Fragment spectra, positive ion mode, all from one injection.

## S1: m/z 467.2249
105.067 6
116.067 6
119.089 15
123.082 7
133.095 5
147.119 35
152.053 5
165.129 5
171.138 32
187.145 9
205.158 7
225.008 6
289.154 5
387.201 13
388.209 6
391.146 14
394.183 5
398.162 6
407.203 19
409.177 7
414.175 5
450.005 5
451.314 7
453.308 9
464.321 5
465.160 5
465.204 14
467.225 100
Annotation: Ion formula probably C22H36NaO9+. A better scan would help confirm this. RT 296 s.

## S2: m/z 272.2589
85.067 9
85.105 8
86.060 8 C4H8NO+
88.073 8
95.085 7 C7H11+
100.074 8 C5H10NO+
177.161 7
184.120 8
194.157 5
196.136 8
211.097 11
212.237 8 C14H30N+
254.247 100 C16H32NO+
255.253 49
258.141 5
272.257 61 precursor
Annotation: Ion formula C16H34NO2+; adduct and structure open. A better scan would help confirm this. RT 301 s.

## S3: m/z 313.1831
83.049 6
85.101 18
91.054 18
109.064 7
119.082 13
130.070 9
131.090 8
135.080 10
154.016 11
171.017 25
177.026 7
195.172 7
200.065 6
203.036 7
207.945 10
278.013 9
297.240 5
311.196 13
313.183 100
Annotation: Ion formula probably C17H29O3S+. A better scan would help confirm this. RT 311 s.

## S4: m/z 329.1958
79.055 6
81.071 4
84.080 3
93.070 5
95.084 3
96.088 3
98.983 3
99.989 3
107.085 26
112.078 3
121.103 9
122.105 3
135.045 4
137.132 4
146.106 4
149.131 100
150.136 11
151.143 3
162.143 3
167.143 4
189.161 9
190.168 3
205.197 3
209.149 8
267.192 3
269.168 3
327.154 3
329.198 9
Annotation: Ion formula C17H29O6+; adduct and structure open. A better scan would help confirm this. RT 315 s.

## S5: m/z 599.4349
89.063 6
117.089 35
133.088 17
149.132 6 C11H17+
170.105 6
171.139 100 C10H19O2+
172.141 13
175.137 12
179.096 7
225.008 7
225.189 7
233.180 14
234.186 7
252.095 7
299.169 32 C12H27O8+
315.691 7
347.223 6
427.283 7
443.227 7
451.228 7
471.013 8
497.266 6
508.246 6
520.077 9
537.266 7
585.389 16
597.281 8
599.435 10 precursor
Annotation: [M+H]+ of C30H62O11; a weak lead is PPG (10), CC(O)COC(C)COC(C)COC(C)COC(C)COC(C)COC(C)COC(C)COC(C)COC(C)CO or something close to it. A better scan would help confirm this. RT 300 s.
Chance of each structure for C30H62O11 [M+H]+: PPG (10), CC(O)COC(C)COC(C)COC(C)COC(C)COC(C)COC(C)COC(C)COC(C)COC(C)CO 42%; CC(O)COC(C)COC(C)COC(C)COC(C)COCC(C)OCC(C)OCC(C)OCC(C)OCC(C)O 15%; something else 43%

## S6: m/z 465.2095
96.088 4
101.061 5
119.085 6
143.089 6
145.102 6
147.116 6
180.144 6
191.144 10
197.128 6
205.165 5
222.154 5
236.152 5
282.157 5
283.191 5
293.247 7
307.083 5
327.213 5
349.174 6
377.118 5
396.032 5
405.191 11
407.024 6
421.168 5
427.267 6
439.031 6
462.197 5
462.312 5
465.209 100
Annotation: Ion formula probably C22H34NaO9+. RT 289 s.

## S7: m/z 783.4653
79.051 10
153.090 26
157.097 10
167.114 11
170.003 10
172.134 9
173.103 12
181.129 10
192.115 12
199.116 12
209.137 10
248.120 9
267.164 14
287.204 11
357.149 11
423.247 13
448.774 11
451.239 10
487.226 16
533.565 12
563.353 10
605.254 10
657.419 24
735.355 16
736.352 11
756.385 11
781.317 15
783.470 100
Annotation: Ion formula probably C36H72NaO16+. A better scan would help confirm this. RT 306 s.

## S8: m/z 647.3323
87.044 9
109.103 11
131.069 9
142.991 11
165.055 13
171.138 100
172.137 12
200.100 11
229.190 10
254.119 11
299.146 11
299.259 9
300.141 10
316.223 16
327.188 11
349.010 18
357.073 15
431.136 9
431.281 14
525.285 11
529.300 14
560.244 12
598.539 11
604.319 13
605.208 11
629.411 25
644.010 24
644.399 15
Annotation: By mass alone: 171.138 C10H19O2+, 87.044 C4H7O2+. RT 304 s.

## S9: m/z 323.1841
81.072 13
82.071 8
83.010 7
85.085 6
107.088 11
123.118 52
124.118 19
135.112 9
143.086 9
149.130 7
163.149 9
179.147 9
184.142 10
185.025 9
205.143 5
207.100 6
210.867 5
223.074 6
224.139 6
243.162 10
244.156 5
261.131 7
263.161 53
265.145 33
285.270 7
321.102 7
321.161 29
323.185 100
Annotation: Ion formula probably C16H28NaO5+. A better scan would help confirm this. RT 303 s.

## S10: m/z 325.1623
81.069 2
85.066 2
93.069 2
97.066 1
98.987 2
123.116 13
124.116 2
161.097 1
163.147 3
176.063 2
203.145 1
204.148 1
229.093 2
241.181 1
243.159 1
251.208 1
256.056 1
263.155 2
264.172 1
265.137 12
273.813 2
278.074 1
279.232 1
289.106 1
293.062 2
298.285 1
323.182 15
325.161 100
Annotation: Ion formula probably C15H26NaO6+. A better scan would help confirm this. RT 301 s.

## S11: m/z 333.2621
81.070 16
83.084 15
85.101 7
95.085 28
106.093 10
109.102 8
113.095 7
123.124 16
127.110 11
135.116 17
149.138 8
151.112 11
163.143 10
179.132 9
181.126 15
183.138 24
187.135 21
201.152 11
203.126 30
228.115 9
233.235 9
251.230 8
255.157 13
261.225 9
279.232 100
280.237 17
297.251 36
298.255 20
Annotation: Ion formula C18H37O5+; adduct and structure open. A better scan would help confirm this. RT 289 s.

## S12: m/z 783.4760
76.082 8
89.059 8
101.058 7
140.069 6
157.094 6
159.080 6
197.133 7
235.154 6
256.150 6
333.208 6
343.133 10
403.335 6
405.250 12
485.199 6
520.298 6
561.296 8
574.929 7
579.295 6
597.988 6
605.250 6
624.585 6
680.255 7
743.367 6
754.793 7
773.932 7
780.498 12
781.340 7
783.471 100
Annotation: Ion formula probably C36H72NaO16+. A better scan would help confirm this. RT 304 s.

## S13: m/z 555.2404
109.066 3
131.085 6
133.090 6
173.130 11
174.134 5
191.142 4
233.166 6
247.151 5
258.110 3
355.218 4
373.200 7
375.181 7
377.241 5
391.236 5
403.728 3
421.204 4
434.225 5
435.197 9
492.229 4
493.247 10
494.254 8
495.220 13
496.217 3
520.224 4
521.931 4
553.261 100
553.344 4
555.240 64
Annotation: Ion formula probably C25H40NaO12+. This ion alone may not settle the call. Much of the strong signal is not assigned to this ion. RT 308 s.

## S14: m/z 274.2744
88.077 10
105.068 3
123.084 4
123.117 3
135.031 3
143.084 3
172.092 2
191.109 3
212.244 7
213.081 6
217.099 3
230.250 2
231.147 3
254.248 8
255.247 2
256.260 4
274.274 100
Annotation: Ion formula C16H36NO2+; adduct and structure open. RT 299 s.

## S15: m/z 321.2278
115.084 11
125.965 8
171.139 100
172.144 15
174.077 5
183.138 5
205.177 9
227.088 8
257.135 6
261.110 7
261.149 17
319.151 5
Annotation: Ion formula C16H33O6+; adduct and structure open. A better scan would help confirm this. RT 291 s.

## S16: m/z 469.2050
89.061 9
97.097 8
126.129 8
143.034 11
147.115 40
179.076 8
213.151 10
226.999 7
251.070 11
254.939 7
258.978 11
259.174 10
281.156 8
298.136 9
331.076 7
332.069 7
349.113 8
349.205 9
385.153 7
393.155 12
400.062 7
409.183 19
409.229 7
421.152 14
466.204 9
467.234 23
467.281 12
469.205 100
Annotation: Ion formula probably C21H34NaO10+. A better scan would help confirm this. RT 293 s.

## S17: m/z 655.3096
81.069 9 C6H9+
85.065 10 C5H9O+
105.071 9 C8H9+
128.063 8
133.099 8
166.088 8
189.167 8
232.089 15 C17H12O+•
247.193 8
291.213 10
307.214 9
316.187 9
325.117 8
326.278 11
339.273 10
343.130 100
344.148 9
345.125 9
357.146 28
358.154 25
375.153 11
377.130 8
389.183 8
583.322 9
595.305 11
647.960 8
653.292 13
653.345 9
Annotation: Ion formula probably C34H48NaO11+. RT 309 s.

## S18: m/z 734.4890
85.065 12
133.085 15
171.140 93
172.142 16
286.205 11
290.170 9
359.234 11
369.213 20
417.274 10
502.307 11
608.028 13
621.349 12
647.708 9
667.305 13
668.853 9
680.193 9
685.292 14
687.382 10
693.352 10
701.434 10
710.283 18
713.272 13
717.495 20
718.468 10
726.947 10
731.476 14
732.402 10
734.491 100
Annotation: Ion formula probably C34H72NO15+. A better scan would help confirm this. RT 304 s.

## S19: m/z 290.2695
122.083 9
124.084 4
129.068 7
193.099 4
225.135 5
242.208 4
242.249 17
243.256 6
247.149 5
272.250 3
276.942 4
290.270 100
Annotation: Ion formula probably C16H36NO3+. RT 297 s.

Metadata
Organism or sample type: Homo sapiens
MS platform: maXis
Study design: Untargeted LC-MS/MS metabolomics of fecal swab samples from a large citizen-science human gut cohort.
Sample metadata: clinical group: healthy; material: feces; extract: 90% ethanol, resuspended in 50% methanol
Title: AmericanGut3K dataset
